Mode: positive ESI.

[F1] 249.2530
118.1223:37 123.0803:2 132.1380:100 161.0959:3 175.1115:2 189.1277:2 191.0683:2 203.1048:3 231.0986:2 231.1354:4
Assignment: Fragments with one fitting formula: 132.1380 C7H18NO+, 118.1223 C6H16NO+. No confident formula. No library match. Eluted at 30.8 min.

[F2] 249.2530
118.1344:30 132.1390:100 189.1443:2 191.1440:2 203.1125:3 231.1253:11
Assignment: Fragments with one fitting formula: 132.1390 C7H18NO+. No confident formula. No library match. Eluted at 30.8 min.

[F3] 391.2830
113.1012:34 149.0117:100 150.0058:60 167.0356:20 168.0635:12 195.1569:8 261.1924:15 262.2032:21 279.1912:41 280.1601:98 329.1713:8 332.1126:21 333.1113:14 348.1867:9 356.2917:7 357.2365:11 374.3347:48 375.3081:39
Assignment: Ion formula probably C24H39O4+. Much of the strong signal is not assigned to this ion. Eluted at 30.9 min.

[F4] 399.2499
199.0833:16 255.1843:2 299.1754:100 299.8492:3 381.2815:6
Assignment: Likely Tri(butoxyethyl)phosphate, CCCCOCCOP(=O)(OCCOCCCC)OCCOCCCC (C18H39O7P, [M+H]+). This scan alone may not settle the call. Estimated probability 0.85. Eluted at 30.9 min.
Peak formulas, by exact mass: 299.1754 C16H28O3P+
Candidates for C18H39O7P [M+H]+, with the chance of each: Tri(butoxyethyl)phosphate, CCCCOCCOP(=O)(OCCOCCCC)OCCOCCCC, p=0.85; not listed, p=0.15

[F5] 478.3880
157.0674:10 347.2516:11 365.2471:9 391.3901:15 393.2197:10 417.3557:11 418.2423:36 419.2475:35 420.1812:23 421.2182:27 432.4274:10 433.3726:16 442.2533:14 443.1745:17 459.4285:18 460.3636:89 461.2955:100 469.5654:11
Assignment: Ion formula probably C29H52NO4+. Eluted at 30.9 min.

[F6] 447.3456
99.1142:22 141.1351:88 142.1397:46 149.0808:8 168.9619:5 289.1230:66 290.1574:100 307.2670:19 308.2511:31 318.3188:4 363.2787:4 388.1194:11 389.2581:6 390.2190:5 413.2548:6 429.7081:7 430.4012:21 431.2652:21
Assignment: Ion formula probably C28H47O4+. This scan alone may not settle the call. Much of the strong signal is not assigned to this ion. Eluted at 31.0 min.

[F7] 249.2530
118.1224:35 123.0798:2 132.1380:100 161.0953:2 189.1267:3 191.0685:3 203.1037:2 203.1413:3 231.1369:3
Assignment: Fragments with one fitting formula: 132.1380 C7H18NO+, 118.1224 C6H16NO+. No confident formula. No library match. Eluted at 31.0 min.

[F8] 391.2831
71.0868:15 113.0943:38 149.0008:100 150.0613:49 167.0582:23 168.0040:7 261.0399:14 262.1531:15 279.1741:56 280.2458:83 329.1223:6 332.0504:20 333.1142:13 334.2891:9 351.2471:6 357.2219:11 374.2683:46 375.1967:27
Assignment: Ion formula probably C24H39O4+. This scan alone may not settle the call. Much of the strong signal is not assigned to this ion. Eluted at 31.0 min.

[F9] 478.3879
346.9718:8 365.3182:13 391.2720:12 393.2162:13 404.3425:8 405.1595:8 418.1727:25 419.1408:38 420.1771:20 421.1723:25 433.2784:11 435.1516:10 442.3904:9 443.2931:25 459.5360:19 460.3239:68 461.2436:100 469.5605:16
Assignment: Ion formula probably C29H52NO4+. This scan alone may not settle the call. Eluted at 31.1 min.

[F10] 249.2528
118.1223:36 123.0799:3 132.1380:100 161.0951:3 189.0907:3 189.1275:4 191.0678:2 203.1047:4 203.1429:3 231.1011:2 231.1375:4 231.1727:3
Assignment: Fragments with one fitting formula: 132.1380 C7H18NO+, 118.1223 C6H16NO+. No confident formula. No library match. Eluted at 31.1 min.

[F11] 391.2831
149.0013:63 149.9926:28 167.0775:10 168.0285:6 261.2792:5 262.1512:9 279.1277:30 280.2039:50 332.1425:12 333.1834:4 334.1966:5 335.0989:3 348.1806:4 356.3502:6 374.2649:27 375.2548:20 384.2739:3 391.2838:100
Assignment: Ion formula probably C24H39O4+. This scan alone may not settle the call. Eluted at 31.2 min.

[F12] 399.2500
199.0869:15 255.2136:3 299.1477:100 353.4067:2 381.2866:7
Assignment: Composition C18H40O7P+; not identified further. This scan alone may not settle the call. Much of the strong signal is not assigned to this ion. Eluted at 31.2 min.

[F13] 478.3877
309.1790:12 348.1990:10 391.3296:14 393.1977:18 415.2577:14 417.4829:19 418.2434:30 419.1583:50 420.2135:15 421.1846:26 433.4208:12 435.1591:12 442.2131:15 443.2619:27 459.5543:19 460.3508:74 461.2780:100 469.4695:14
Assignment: Ion formula probably C29H52NO4+. This scan alone may not settle the call. Eluted at 31.3 min.

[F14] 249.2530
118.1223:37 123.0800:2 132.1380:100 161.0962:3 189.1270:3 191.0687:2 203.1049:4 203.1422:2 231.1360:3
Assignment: Fragments with one fitting formula: 132.1380 C7H18NO+, 118.1223 C6H16NO+. No confident formula. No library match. Eluted at 31.3 min.

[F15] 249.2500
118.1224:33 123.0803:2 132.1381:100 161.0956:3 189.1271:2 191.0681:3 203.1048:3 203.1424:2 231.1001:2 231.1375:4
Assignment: No confident formula. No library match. Eluted at 31.5 min.

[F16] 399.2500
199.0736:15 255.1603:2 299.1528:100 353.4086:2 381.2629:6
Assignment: Composition C18H40O7P+; not identified further. This scan alone may not settle the call. Much of the strong signal is not assigned to this ion. Eluted at 31.5 min.

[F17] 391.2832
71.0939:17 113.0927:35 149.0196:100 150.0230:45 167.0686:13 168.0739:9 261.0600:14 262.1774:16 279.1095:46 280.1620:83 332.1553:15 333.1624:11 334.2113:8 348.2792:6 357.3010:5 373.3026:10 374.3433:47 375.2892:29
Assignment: Ion formula probably C24H39O4+. Much of the strong signal is not assigned to this ion. Eluted at 31.5 min.

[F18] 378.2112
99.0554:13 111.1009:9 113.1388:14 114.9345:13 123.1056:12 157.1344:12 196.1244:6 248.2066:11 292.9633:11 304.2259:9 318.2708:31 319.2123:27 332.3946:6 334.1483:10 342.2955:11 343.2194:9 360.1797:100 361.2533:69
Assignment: Fragments with one fitting formula: 157.1344 C8H17N2O+, 99.0554 C4H7N2O+. No confident formula. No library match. Eluted at 31.6 min.

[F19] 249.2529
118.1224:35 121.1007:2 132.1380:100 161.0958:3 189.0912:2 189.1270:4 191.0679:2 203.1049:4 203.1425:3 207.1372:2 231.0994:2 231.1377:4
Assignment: Fragments with one fitting formula: 132.1380 C7H18NO+, 118.1224 C6H16NO+. No confident formula. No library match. Eluted at 31.6 min.

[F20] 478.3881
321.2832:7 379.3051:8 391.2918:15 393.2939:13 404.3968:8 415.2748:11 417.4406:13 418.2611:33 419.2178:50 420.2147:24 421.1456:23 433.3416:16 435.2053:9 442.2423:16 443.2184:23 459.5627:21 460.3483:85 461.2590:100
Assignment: Ion formula probably C29H52NO4+. This scan alone may not settle the call. Eluted at 31.7 min.

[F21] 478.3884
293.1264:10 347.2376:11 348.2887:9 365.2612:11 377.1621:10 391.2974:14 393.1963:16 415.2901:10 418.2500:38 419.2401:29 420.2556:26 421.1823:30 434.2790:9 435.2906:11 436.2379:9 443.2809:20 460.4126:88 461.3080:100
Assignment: Ion formula probably C29H52NO4+. This scan alone may not settle the call. Eluted at 31.8 min.

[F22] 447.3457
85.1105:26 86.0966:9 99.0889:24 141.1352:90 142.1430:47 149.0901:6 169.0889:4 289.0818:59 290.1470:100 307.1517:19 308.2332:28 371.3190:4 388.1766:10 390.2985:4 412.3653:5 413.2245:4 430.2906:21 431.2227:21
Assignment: Ion formula probably C28H47O4+. This scan alone may not settle the call. Much of the strong signal is not assigned to this ion. Eluted at 31.8 min.

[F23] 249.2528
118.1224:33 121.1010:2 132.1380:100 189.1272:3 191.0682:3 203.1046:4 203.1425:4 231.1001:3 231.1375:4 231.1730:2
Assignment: Fragments with one fitting formula: 132.1380 C7H18NO+, 118.1224 C6H16NO+. No confident formula. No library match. Eluted at 31.8 min.

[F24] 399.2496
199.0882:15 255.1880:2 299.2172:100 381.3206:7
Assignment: Composition C18H40O7P+; not identified further. This scan alone may not settle the call. Eluted at 31.8 min.

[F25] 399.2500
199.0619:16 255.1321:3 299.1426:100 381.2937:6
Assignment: Composition C18H40O7P+; not identified further. This scan alone may not settle the call. Much of the strong signal is not assigned to this ion. Eluted at 32.0 min.

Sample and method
Mass spectrometer: LTQ Velos ETD
Method: LC-MS/MS lipidomics, positive mode
Run type: blank
Title: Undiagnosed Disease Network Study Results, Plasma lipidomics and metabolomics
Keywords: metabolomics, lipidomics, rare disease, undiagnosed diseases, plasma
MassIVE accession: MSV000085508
